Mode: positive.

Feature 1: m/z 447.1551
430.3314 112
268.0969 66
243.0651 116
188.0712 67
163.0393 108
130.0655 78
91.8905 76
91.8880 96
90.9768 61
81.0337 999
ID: Best ion formula, uncertain: C25H23N2O6+. Retention 3.9 min.
Assigned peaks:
- 81.0337 C5H5O+
- 130.0655 C9H8N+
- 163.0393 C9H7O3+
- 188.0712 C11H10NO2+
- 243.0651 C14H11O4+
- 268.0969 C16H14NO3+ loss of C9H9NO3

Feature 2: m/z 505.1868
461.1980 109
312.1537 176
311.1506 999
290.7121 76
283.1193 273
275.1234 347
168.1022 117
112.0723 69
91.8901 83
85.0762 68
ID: Best ion formula, uncertain: C22H29N6O6S+. Retention 3.9 min.
Assigned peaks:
- 85.0762 C4H9N2+
- 168.1022 C9H14NO2+
- 275.1234 C11H19N2O6+
- 461.1980 C21H29N6O4S+ loss of CO2

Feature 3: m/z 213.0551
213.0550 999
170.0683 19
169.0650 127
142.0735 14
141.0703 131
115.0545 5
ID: Likely urolithin B, O=c1oc2cc(O)ccc2c2ccccc12 (C13H8O3, [M+H]+). Retention 3.9 min.
Chance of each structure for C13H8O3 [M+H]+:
- urolithin B, O=c1oc2cc(O)ccc2c2ccccc12 0.81
- benzo[d][1,3]benzodioxepin-6-one, O=C1Oc2ccccc2-c2ccccc2O1 0.04
- O=C1Oc2ccc(cc2)-c2cccc(c2)O1 0.03
- none of these 0.12
Assigned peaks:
- 141.0703 C11H9+ loss of C2O3
- 169.0650 C12H9O+ loss of CO2
- 213.0550 C13H9O3+ (precursor)

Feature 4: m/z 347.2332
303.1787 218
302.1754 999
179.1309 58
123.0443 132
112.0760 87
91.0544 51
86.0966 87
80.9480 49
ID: Best ion formula, uncertain: C20H31N2O3+. Retention 4.0 min.
Chance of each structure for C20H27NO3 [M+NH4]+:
- Pipertipine, O=C(CCCCCC=Cc1ccc2c(c1)OCO2)N1CCCCC1 0.19
- none of these 0.81
Assigned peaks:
- 86.0966 C5H12N+
- 91.0544 C7H7+
- 112.0760 C6H10NO+
- 123.0443 C7H7O2+
- 302.1754 C18H24NO3+ loss of C2H7N

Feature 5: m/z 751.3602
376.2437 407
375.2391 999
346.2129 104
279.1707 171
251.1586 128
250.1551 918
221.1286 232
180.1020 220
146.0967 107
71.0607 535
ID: Low-mass fragments fit 146.0967 C10H12N+, 71.0607 C3H7N2+. No confident formula. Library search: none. Retention 4.0 min.

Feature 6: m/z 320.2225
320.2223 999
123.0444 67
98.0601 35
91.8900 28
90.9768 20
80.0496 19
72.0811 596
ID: Ion formula C19H30NO3+; adduct and structure open. This scan alone may not settle the call. Retention 4.4 min.
Assigned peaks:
- 72.0811 C4H10N+
- 98.0601 C5H8NO+
- 123.0444 C7H7O2+ loss of C12H23NO
- 320.2223 C19H30NO3+ (precursor)

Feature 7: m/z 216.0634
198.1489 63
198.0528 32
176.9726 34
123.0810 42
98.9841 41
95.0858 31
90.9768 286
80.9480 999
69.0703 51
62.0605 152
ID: Best ion formula, uncertain: C5H15NO6P+. Much of the strong signal is not assigned to this ion. Retention 4.4 min.

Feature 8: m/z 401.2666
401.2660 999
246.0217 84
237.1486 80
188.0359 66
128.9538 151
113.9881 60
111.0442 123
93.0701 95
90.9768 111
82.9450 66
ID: Ion formula C23H38NaO4+; adduct and structure open. This ion alone may not settle the call. Retention 4.8 min.

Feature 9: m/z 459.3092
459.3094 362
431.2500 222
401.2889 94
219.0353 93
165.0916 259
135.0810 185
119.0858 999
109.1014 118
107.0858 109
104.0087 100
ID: Likely CCOC(=O)CCC(C)C1CCC2C3C(O)CC4CC(O)CCC4(C)C3CC(O)C12C or a close isomer (C26H44O5, [M+Na]+). This ion alone may not settle the call. Retention 5.2 min.
Assigned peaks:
- 107.0858 C8H11+
- 109.1014 C8H13+
- 119.0858 C9H11+
- 135.0810 C9H11O+
- 165.0916 C10H13O2+
- 459.3094 C26H44NaO5+ (precursor)

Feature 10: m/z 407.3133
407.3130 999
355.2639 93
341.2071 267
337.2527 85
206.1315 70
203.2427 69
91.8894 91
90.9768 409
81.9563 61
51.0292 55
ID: Best ion formula, uncertain: C23H44NaO4+. This ion alone may not settle the call. Retention 5.3 min.

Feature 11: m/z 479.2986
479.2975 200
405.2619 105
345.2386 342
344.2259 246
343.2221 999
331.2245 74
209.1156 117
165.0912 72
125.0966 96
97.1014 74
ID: Low-mass fragments fit 125.0966 C8H13O+, 97.1014 C7H13+. No confident formula. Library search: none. Retention 6.1 min.

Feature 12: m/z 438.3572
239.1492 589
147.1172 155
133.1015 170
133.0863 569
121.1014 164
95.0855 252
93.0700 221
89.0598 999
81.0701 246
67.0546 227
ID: Ion C26H48NO4+, likely [M+NH4]+ of C26H44O4; structure open. Retention 6.4 min.
Assigned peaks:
- 67.0546 C5H7+
- 81.0701 C6H9+
- 93.0700 C7H9+
- 95.0855 C7H11+
- 121.1014 C9H13+
- 133.1015 C10H13+
- 147.1172 C11H15+

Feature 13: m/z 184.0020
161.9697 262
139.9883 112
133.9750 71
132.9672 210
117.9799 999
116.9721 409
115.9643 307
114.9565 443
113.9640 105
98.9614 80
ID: Likely inorganic or metal-containing ion. Retention 8.3 min.

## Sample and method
Source: Homo sapiens
Acquired on: Q Exactive
Preparation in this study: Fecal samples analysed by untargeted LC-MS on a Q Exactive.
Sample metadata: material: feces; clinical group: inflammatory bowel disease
Dataset: IBD Stool Samples Metabolomics
MassIVE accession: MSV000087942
